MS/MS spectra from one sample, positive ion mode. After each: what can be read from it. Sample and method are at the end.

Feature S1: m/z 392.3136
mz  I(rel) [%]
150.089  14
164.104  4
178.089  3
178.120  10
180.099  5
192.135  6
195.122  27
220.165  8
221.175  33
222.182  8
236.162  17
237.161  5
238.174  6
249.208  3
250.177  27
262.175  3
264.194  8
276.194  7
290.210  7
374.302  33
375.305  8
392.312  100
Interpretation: Neutral losses: H2O to 374.302. Formula candidates: C19H42N3O5+, score 0.49. RT = 7.4 min

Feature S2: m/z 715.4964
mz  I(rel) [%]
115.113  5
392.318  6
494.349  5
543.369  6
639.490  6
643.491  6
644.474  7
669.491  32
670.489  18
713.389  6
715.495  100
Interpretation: Best ion formula, uncertain: C44H68NaO6+. This scan alone may not settle the call. RT = 7.5 min

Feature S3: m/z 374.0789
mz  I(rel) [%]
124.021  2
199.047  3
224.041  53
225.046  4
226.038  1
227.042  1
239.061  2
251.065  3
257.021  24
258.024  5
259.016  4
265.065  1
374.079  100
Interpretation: C21H16N3S2+; most likely C21H15N3S2 as [M+H]+. No structure assigned. (p = 0.79). RT = 7.6 min.
Assigned peaks: 224.041 = C13H8N2S+• | 251.065 = C15H11N2S+ | 257.021 = C13H9N2S2+ | 374.079 = precursor

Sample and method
Species: Cyanobacteria
Acquired on: maXis
Study: Cyanobacteria Plate 32 33 34
